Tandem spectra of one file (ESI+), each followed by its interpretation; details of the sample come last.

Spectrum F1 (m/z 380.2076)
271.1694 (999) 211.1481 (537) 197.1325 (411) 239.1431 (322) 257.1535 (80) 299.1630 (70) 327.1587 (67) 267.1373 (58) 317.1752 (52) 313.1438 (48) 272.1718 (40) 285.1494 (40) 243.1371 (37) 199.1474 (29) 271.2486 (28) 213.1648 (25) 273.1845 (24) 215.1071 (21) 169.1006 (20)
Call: Ion C20H30NO6+, likely [M+NH4]+ of C20H26O6; structure open. Estimated probability 0.78. RT 115 s.
Annotated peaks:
m/z 197.1325 C15H17+ (C5H13NO6 lost)
m/z 211.1481 C16H19+ (C4H11NO6 lost)
m/z 239.1431 C17H19O+ (C3H11NO5 lost)
m/z 257.1535 C17H21O2+ (C3H9NO4 lost)
m/z 267.1373 C18H19O2+ (C2H11NO4 lost)
m/z 271.1694 C18H23O2+ (C2H7NO4 lost)
m/z 285.1494 C18H21O3+ (C2H9NO3 lost)
m/z 299.1630 C19H23O3+ (CH7NO3 lost)
m/z 313.1438 C19H21O4+ (CH9NO2 lost)
m/z 317.1752 C19H25O4+ (CH5NO2 lost)
m/z 327.1587 C20H23O4+ (2 H2O + NH3 lost)

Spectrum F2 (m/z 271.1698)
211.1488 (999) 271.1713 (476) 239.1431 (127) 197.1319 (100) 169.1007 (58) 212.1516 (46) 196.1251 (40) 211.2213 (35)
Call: Best ion formula, uncertain: C18H23O2+. Estimated probability 0.66. RT 115 s.
Annotated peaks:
m/z 169.1007 C13H13+ (C5H10O2 lost)
m/z 197.1319 C15H17+ (C3H6O2 lost)
m/z 211.1488 C16H19+ (C2H4O2 lost)
m/z 239.1431 C17H19O+ (CH4O lost)
m/z 271.1713 precursor

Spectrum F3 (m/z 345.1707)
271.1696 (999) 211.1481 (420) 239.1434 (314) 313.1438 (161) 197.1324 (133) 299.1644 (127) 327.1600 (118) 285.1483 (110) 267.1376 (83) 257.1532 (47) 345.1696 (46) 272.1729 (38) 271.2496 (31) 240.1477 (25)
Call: Best ion formula, uncertain: C20H25O5+. Estimated probability 0.76. RT 116 s.
Annotated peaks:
m/z 197.1324 C15H17+ (C5H8O5 lost)
m/z 211.1481 C16H19+ (C4H6O5 lost)
m/z 239.1434 C17H19O+ (C3H6O4 lost)
m/z 257.1532 C17H21O2+ (C3H4O3 lost)
m/z 267.1376 C18H19O2+ (C2H6O3 lost)
m/z 271.1696 C18H23O2+ (C2H2O3 lost)
m/z 285.1483 C18H21O3+ (C2H4O2 lost)
m/z 299.1644 C19H23O3+ (CH2O2 lost)
m/z 313.1438 C19H21O4+ (CH4O lost)
m/z 327.1600 C20H23O4+ (H2O lost)
m/z 345.1696 precursor

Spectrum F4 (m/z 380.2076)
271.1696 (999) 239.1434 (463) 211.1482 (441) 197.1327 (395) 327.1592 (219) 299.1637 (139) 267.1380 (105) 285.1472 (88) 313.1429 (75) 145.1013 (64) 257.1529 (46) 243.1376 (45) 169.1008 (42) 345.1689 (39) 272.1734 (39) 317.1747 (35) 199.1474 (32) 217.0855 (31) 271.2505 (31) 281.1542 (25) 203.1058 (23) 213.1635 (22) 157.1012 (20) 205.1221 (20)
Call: Ion C20H30NO6+, likely [M+NH4]+ of C20H26O6; structure open. Estimated probability 0.78. RT 117 s.
Annotated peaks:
m/z 145.1013 C11H13+
m/z 169.1008 C13H13+
m/z 197.1327 C15H17+ (C5H13NO6 lost)
m/z 211.1482 C16H19+ (C4H11NO6 lost)
m/z 239.1434 C17H19O+ (C3H11NO5 lost)
m/z 243.1376 C16H19O2+ (C4H11NO4 lost)
m/z 257.1529 C17H21O2+ (C3H9NO4 lost)
m/z 267.1380 C18H19O2+ (C2H11NO4 lost)
m/z 271.1696 C18H23O2+ (C2H7NO4 lost)
m/z 285.1472 C18H21O3+ (C2H9NO3 lost)
m/z 299.1637 C19H23O3+ (CH7NO3 lost)
m/z 313.1429 C19H21O4+ (CH9NO2 lost)
m/z 327.1592 C20H23O4+ (2 H2O + NH3 lost)

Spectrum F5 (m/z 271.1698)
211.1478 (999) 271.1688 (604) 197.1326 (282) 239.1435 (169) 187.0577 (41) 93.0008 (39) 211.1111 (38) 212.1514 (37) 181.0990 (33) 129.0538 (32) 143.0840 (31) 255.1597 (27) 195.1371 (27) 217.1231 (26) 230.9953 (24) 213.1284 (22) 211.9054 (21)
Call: Best ion formula, uncertain: C18H23O2+. Estimated probability 0.66. RT 118 s.
Annotated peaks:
m/z 197.1326 C15H17+ (C3H6O2 lost)
m/z 211.1478 C16H19+ (C2H4O2 lost)
m/z 239.1435 C17H19O+ (CH4O lost)
m/z 271.1688 precursor

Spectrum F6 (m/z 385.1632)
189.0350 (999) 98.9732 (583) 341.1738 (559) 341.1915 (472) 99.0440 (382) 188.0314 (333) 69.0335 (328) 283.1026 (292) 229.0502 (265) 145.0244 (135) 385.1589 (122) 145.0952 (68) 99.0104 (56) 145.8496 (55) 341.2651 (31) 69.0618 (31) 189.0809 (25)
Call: Best ion formula, uncertain: C20H26NaO6+. This scan alone may not settle the call. RT 119 s.

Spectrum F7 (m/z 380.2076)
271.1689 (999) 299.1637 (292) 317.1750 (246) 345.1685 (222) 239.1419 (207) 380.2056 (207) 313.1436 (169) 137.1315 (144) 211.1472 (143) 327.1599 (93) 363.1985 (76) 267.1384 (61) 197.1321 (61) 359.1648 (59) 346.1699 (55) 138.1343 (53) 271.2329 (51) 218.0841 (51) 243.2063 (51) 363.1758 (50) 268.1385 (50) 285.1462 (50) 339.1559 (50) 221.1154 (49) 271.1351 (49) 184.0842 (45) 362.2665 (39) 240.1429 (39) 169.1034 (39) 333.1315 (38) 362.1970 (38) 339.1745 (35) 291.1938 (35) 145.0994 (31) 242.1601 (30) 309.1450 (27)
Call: Best ion formula, uncertain: C20H30NO6+. Estimated probability 0.70. RT 119 s.
Possible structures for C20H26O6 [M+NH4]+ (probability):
C=CC1(C)CCC2C(C)(C)C3C=C(CC(=O)OC)C2(OC3=O)C1C(=O)O: 0.15
gibberellin A25, C=C1CC23CC1CCC2C1(C(=O)O)CCCC(C)(C(=O)O)C1C3C(=O)O: 0.09
C=C1CC23CC1CCC2C12CC(OC)C(O)C(C)(C(=O)O1)C2C3C(=O)O: 0.07
other: 0.69
Annotated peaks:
m/z 137.1315 C10H17+
m/z 197.1321 C15H17+ (C5H13NO6 lost)
m/z 211.1472 C16H19+ (C4H11NO6 lost)
m/z 239.1419 C17H19O+ (C3H11NO5 lost)
m/z 267.1384 C18H19O2+ (C2H11NO4 lost)
m/z 271.1689 C18H23O2+ (C2H7NO4 lost)
m/z 285.1462 C18H21O3+ (C2H9NO3 lost)
m/z 299.1637 C19H23O3+ (CH7NO3 lost)
m/z 313.1436 C19H21O4+ (CH9NO2 lost)
m/z 317.1750 C19H25O4+ (CH5NO2 lost)
m/z 327.1599 C20H23O4+ (2 H2O + NH3 lost)
m/z 345.1685 C20H25O5+ (H2O + NH3 lost)
m/z 380.2056 precursor

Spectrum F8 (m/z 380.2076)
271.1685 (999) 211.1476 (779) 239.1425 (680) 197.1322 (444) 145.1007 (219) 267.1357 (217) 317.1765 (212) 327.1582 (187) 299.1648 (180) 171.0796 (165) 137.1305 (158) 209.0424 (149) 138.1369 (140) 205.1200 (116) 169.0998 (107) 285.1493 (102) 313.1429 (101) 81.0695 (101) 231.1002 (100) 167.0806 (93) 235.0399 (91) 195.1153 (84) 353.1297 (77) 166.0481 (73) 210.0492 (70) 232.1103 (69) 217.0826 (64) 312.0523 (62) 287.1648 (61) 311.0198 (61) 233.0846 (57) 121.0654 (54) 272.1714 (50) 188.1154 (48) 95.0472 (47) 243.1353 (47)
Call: Ion C20H30NO6+, likely [M+NH4]+ of C20H26O6; structure open. Estimated probability 0.74. RT 119 s.
Annotated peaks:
m/z 81.0695 C6H9+
m/z 121.0654 C8H9O+
m/z 145.1007 C11H13+
m/z 169.0998 C13H13+
m/z 171.0796 C12H11O+
m/z 195.1153 C15H15+ (C5H15NO6 lost)
m/z 197.1322 C15H17+ (C5H13NO6 lost)
m/z 211.1476 C16H19+ (C4H11NO6 lost)
m/z 231.1002 C14H15O3+ (C6H15NO3 lost)
m/z 232.1103 C17H14N+ (C3H16O6 lost)
m/z 239.1425 C17H19O+ (C3H11NO5 lost)
m/z 271.1685 C18H23O2+ (C2H7NO4 lost)
m/z 285.1493 C18H21O3+ (C2H9NO3 lost)
m/z 287.1648 C18H23O3+ (C2H7NO3 lost)
m/z 299.1648 C19H23O3+ (CH7NO3 lost)
m/z 313.1429 C19H21O4+ (CH9NO2 lost)
m/z 327.1582 C20H23O4+ (2 H2O + NH3 lost)

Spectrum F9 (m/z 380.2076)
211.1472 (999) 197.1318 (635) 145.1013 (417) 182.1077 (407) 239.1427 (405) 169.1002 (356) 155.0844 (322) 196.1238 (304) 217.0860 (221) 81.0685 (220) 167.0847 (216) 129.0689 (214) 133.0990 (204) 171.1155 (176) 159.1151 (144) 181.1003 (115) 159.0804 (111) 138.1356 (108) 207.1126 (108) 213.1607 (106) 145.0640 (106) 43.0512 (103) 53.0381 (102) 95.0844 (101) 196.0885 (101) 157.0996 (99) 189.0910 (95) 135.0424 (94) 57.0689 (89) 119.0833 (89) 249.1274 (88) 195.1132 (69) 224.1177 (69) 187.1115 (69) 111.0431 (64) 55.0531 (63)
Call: Best ion formula, uncertain: C20H30NO6+. Estimated probability 0.56. RT 119 s.
Annotated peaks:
m/z 53.0381 C4H5+
m/z 55.0531 C4H7+
m/z 57.0689 C4H9+
m/z 95.0844 C7H11+
m/z 111.0431 C6H7O2+
m/z 129.0689 C10H9+
m/z 145.0640 C10H9O+
m/z 145.1013 C11H13+
m/z 155.0844 C12H11+
m/z 159.0804 C11H11O+
m/z 167.0847 C13H11+
m/z 169.1002 C13H13+
m/z 171.1155 C13H15+
m/z 181.1003 C14H13+ (C6H17NO6 lost)
m/z 182.1077 C14H14+•
m/z 187.1115 C13H15O+ (C7H15NO5 lost)
m/z 189.0910 C12H13O2+ (C8H17NO4 lost)
m/z 196.0885 C14H12O+•
m/z 196.1238 C15H16+•
m/z 197.1318 C15H17+ (C5H13NO6 lost)
m/z 211.1472 C16H19+ (C4H11NO6 lost)
m/z 217.0860 C13H13O3+ (C7H17NO3 lost)
m/z 239.1427 C17H19O+ (C3H11NO5 lost)
m/z 249.1274 C18H17O+ (C2H13NO5 lost)

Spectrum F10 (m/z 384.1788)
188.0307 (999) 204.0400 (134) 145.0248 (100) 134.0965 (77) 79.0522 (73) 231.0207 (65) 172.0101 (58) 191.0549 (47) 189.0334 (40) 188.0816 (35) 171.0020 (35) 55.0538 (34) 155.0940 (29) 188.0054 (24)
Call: Best ion formula, uncertain: C20H27NNaO5+. This ion alone may not settle the call. Estimated probability 0.72. RT 120 s.
Annotated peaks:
m/z 134.0965 C9H12N+
m/z 145.0248 C7H6NaO2+
m/z 188.0307 C8H7NNaO3+ (C12H20O2 lost)
m/z 204.0400 C9H9NaO4+•

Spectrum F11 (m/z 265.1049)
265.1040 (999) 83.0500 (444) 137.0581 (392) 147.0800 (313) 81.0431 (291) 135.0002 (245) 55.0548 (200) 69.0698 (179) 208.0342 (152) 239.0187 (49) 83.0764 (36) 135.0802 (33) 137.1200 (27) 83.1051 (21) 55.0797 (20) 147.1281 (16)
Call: Best ion formula, uncertain: C12H18NaO5+. This scan alone may not settle the call. RT 120 s.

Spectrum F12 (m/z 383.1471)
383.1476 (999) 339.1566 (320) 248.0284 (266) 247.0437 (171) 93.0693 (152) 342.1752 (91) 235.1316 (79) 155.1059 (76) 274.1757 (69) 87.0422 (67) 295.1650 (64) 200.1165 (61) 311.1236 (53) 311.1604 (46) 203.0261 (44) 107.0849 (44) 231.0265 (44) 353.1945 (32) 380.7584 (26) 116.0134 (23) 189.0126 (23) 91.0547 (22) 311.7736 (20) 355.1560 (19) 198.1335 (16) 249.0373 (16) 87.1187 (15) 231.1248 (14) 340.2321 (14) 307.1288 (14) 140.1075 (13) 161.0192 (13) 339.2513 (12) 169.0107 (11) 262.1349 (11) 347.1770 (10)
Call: Best ion formula, uncertain: C20H24NaO6+. Estimated probability 0.59. RT 122 s.
Annotated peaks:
m/z 91.0547 C7H7+
m/z 93.0693 C7H9+
m/z 107.0849 C8H11+
m/z 155.1059 C9H15O2+
m/z 200.1165 C12H17NaO+•
m/z 231.0265 C10H8NaO5+ (C10H16O lost)
m/z 235.1316 C14H19O3+ (C6H5NaO3 lost)
m/z 248.0284 C10H9NaO6+•
m/z 249.0373 C10H10NaO6+ (C10H14 lost)
m/z 295.1650 C18H24NaO2+ (C2O4 lost)
m/z 307.1288 C18H20NaO3+ (C2H4O3 lost)
m/z 311.1236 C17H20NaO4+ (C3H4O2 lost)
m/z 311.1604 C18H24NaO3+ (C2O3 lost)
m/z 339.1566 C19H24NaO4+ (CO2 lost)
m/z 383.1476 precursor

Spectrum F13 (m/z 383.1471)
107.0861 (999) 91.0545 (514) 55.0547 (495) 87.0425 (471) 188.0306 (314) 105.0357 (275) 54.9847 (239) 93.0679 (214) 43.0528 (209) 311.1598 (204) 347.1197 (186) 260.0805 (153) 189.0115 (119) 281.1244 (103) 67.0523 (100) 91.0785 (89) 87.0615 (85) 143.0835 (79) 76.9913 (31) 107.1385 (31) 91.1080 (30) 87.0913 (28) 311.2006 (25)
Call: Best ion formula, uncertain: C20H24NaO6+. Estimated probability 0.70. RT 122 s.
Possible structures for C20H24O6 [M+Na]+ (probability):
Triptolide, CC(C)C12OC1C1OC13C1(C)CCC4=C(COC4=O)C1CC1OC13C2O: 0.33
other: 0.67
Annotated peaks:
m/z 55.0547 C4H7+
m/z 91.0545 C7H7+
m/z 107.0861 C8H11+
m/z 188.0306 C7H8O6+•
m/z 311.1598 C18H24NaO3+ (C2O3 lost)

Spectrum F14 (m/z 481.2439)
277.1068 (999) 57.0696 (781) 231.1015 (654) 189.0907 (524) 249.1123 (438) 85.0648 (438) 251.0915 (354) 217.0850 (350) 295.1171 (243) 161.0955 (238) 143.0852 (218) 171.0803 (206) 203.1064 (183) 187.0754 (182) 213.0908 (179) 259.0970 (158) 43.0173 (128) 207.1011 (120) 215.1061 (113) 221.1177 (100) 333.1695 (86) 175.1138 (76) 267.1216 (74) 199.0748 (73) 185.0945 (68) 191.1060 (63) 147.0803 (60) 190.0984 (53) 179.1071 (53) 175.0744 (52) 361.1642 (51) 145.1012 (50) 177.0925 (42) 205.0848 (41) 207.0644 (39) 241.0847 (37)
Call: Ion C25H37O9+, likely [M+H]+ of C25H36O9; structure open. This scan alone may not settle the call. Estimated probability 0.75. RT 122 s.
Annotated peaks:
m/z 43.0173 C2H3O+
m/z 57.0696 C4H9+
m/z 85.0648 C5H9O+
m/z 143.0852 C11H11+
m/z 145.1012 C11H13+
m/z 147.0803 C10H11O+
m/z 161.0955 C11H13O+
m/z 171.0803 C12H11O+
m/z 175.0744 C11H11O2+
m/z 179.1071 C11H15O2+
m/z 187.0754 C12H11O2+
m/z 189.0907 C12H13O2+
m/z 191.1060 C12H15O2+
m/z 199.0748 C13H11O2+
m/z 203.1064 C13H15O2+
m/z 205.0848 C12H13O3+
m/z 207.1011 C12H15O3+
m/z 213.0908 C14H13O2+
m/z 215.1061 C14H15O2+
m/z 217.0850 C13H13O3+
m/z 221.1177 C13H17O3+
m/z 231.1015 C14H15O3+
m/z 249.1123 C14H17O4+
m/z 251.0915 C13H15O5+
m/z 259.0970 C15H15O4+
m/z 267.1216 C14H19O5+
m/z 277.1068 C15H17O5+
m/z 295.1171 C15H19O6+ (C10H18O3 lost)
m/z 333.1695 C19H25O5+ (C6H12O4 lost)
m/z 361.1642 C20H25O6+ (C5H12O3 lost)

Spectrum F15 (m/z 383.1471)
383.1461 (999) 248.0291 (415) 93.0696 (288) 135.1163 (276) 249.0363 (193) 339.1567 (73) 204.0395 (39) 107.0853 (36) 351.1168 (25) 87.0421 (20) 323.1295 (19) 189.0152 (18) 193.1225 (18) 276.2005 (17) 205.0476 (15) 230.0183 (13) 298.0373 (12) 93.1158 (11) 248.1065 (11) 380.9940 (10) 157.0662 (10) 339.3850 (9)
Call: Ion C20H24NaO6+, likely [M+Na]+ of C20H24O6; structure open. Estimated probability 0.81. RT 123 s.
Annotated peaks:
m/z 93.0696 C7H9+
m/z 107.0853 C8H11+
m/z 135.1163 C10H15+
m/z 189.0152 C8H6NaO4+ (C12H18O2 lost)
m/z 193.1225 C12H17O2+ (C8H7NaO4 lost)
m/z 248.0291 C10H9NaO6+•
m/z 249.0363 C10H10NaO6+ (C10H14 lost)
m/z 339.1567 C19H24NaO4+ (CO2 lost)
m/z 383.1461 precursor

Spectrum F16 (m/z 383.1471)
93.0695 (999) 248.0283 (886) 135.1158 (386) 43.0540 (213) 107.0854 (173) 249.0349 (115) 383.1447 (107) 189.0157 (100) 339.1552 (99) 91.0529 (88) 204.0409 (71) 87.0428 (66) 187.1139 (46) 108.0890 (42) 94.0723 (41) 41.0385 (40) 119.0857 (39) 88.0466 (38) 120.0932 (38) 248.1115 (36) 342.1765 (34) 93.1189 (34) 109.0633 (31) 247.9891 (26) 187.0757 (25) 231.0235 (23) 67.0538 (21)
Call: Ion C20H24NaO6+, likely [M+Na]+ of C20H24O6; structure open. Estimated probability 0.79. RT 123 s.
Annotated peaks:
m/z 41.0385 C3H5+
m/z 43.0540 C3H7+
m/z 93.0695 C7H9+
m/z 107.0854 C8H11+
m/z 135.1158 C10H15+
m/z 189.0157 C8H6NaO4+ (C12H18O2 lost)
m/z 248.0283 C10H9NaO6+•
m/z 339.1552 C19H24NaO4+ (CO2 lost)
m/z 383.1447 precursor

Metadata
Source: Thapsia garganica
Preparation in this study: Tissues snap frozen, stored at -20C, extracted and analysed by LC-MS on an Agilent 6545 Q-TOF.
Study: Thapsia Chemical Defense
